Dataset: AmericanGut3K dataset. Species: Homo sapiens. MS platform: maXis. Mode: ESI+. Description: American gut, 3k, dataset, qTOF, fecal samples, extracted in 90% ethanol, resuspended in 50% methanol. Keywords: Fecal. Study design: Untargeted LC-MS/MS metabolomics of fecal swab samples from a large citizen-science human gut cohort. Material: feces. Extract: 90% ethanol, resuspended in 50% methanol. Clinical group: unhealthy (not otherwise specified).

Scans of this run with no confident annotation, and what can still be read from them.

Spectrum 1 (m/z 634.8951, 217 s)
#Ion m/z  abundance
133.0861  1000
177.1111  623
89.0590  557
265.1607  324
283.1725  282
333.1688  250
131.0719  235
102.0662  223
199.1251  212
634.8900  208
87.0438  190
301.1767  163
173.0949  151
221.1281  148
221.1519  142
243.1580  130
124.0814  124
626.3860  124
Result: Small ions: 89.0590 C4H9O2+, 87.0438 C4H7O2+. Commonly read as 89.0590 (polyethylene glycol unit), though other structures fit.

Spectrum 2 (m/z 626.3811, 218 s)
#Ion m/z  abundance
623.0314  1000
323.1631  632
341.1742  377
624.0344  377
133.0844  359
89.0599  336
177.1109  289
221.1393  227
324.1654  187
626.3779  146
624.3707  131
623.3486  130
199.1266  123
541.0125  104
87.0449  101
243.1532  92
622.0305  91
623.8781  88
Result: Small ions: 89.0599 C4H9O2+, 87.0449 C4H7O2+. Commonly read as 89.0599 (polyethylene glycol unit), though other structures fit.

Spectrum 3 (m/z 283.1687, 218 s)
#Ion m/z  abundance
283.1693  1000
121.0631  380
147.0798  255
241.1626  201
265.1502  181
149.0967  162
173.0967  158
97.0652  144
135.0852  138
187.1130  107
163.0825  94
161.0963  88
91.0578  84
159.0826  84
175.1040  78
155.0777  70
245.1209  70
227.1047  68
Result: Ion formula C19H23O2+; adduct and structure open.

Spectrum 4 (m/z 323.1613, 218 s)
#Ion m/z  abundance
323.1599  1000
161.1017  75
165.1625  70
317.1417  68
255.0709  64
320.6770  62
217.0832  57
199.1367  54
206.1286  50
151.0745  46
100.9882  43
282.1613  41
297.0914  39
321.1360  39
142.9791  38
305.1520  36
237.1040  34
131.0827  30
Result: Ion formula C19H24NaO3+; adduct and structure open. Another ion of the same compound would help confirm this.

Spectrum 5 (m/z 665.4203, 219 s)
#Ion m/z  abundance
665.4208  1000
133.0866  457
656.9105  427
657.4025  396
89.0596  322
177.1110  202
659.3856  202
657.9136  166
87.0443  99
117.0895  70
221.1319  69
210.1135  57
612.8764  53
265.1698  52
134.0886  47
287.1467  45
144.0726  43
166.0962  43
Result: Best ion formula, uncertain: C32H66KO11+. This scan alone may not settle the call.

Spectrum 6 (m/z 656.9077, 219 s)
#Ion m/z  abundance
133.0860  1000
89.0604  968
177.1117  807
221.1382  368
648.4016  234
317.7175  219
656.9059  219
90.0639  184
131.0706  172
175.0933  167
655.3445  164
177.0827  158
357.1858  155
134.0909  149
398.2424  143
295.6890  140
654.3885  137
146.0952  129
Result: Small ions: 131.0706 C6H11O3+, 89.0604 C4H9O2+. Commonly read as 89.0604 (polyethylene glycol unit), though other structures fit.

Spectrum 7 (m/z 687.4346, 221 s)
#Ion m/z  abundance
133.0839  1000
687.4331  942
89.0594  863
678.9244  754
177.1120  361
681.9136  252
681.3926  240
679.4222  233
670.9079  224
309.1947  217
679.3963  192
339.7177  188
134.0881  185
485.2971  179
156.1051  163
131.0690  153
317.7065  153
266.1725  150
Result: Small ions: 89.0594 C4H9O2+. Commonly read as 89.0594 (polyethylene glycol unit), though other structures fit.

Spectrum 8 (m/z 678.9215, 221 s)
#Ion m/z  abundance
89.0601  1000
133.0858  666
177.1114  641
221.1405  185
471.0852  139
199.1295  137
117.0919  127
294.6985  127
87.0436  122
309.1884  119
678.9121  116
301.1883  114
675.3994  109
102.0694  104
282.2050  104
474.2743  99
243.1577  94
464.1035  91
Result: Small ions: 89.0601 C4H9O2+, 87.0436 C4H7O2+. Commonly read as 89.0601 (polyethylene glycol unit), though other structures fit.
